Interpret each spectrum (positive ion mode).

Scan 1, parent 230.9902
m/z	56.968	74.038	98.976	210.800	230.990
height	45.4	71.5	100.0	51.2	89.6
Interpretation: Reads as inorganic or metal-containing ion.

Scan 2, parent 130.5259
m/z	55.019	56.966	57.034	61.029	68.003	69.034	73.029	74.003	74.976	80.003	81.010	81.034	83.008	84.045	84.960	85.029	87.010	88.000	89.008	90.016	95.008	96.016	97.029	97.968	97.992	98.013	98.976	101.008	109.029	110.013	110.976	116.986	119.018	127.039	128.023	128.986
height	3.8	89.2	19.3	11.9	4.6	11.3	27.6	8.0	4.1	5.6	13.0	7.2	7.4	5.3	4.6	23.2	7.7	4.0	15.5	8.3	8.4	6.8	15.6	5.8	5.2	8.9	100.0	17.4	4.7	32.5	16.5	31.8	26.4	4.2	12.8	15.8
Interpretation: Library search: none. No confident formula.

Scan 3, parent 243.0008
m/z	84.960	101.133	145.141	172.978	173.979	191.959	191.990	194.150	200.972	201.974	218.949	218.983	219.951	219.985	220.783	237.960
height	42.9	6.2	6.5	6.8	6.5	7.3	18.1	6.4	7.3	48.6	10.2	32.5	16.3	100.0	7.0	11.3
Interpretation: Reads as inorganic or metal-containing ion.

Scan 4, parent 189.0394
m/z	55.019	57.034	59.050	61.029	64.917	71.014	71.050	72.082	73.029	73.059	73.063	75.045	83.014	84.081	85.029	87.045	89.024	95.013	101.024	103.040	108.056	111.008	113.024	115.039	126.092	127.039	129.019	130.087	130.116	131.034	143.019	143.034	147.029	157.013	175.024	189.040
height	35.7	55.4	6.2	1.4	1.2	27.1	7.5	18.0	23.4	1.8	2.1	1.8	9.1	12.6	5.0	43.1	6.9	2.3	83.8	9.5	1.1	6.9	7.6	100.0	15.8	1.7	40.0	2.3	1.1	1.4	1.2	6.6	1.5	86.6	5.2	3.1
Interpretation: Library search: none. No confident formula. Neutral losses: CH4O to 157.013, C2H4O2 to 129.019, C2H2O3 to 115.039. Fragments with one fitting formula: 157.013 C6H5O5+, 115.039 C5H7O3+, 101.024 C4H5O3+.

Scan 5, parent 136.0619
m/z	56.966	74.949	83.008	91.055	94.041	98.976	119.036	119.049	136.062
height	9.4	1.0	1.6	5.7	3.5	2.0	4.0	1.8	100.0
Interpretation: Fragments: 119.036 C5H3N4+, 94.041 C4H4N3+. Ion formula probably C5H6N5+.

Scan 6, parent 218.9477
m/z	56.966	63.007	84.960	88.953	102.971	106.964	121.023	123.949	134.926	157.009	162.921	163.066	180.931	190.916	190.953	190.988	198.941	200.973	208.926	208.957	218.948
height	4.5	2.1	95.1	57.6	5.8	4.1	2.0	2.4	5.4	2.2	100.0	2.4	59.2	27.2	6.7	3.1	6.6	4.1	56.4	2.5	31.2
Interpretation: Reads as inorganic or metal-containing ion.

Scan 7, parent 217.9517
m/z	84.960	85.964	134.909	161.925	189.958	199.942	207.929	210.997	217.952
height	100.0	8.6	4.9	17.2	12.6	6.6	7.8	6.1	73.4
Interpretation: Reads as inorganic or metal-containing ion.

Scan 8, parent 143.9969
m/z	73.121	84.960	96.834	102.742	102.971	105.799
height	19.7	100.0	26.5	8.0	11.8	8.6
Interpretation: Reads as inorganic or metal-containing ion.
